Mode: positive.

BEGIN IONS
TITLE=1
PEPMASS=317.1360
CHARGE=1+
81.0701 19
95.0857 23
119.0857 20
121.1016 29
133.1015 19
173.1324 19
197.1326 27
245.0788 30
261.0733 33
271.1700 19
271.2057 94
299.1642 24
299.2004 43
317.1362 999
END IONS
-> Likely formula C16H22O5 ([M+Na]+, ion C16H22NaO5+). (p = 0.77). Retention 558 s.
Peak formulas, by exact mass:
81.0701: C6H9+
95.0857: C7H11+
119.0857: C9H11+
121.1016: C9H13+
133.1015: C10H13+
173.1324: C13H17+
197.1326: C15H17+
245.0788: C12H14NaO4+ (C4H8O lost)
261.0733: C12H14NaO5+ (C4H8 lost)
317.1362: precursor

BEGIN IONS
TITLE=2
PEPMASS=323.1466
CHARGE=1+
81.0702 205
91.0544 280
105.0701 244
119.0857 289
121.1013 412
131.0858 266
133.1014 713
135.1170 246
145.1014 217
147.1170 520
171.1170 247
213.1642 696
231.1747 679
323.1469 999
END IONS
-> Tentative composition C15H24NaO6+. This scan alone may not settle the call. (p = 0.81). Retention 558 s.
Peak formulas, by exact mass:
81.0702: C6H9+
91.0544: C7H7+
105.0701: C8H9+
119.0857: C9H11+
121.1013: C9H13+
131.0858: C10H11+
133.1014: C10H13+
135.1170: C10H15+
145.1014: C11H13+
147.1170: C11H15+
171.1170: C13H15+
323.1469: precursor

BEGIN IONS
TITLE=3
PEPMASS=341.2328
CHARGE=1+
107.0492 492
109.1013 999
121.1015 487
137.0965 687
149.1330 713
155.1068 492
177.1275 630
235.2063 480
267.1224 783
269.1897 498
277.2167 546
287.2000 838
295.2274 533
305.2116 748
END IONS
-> Likely formula C19H32O5 ([M+H]+, ion C19H33O5+). (p = 0.77). Retention 558 s.
Peak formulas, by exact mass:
107.0492: C7H7O+
109.1013: C8H13+
121.1015: C9H13+
137.0965: C9H13O+
149.1330: C11H17+
155.1068: C9H15O2+
177.1275: C12H17O+
235.2063: C16H27O+
269.1897: C19H25O+ (H8O4 lost)
277.2167: C18H29O2+ (CH2O2 + H2O lost)
287.2000: C19H27O2+ (3 H2O lost)
295.2274: C18H31O3+ (CH2O2 lost)
305.2116: C19H29O3+ (2 H2O lost)

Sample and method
Organism: Pseudo-nitzschia delicatissima
Acquired on: Q-Exactive
Preparation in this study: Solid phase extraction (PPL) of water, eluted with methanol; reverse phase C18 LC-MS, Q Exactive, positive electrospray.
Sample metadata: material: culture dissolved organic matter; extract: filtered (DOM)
Title: Pseudonitzschia Metabolomes
Keywords: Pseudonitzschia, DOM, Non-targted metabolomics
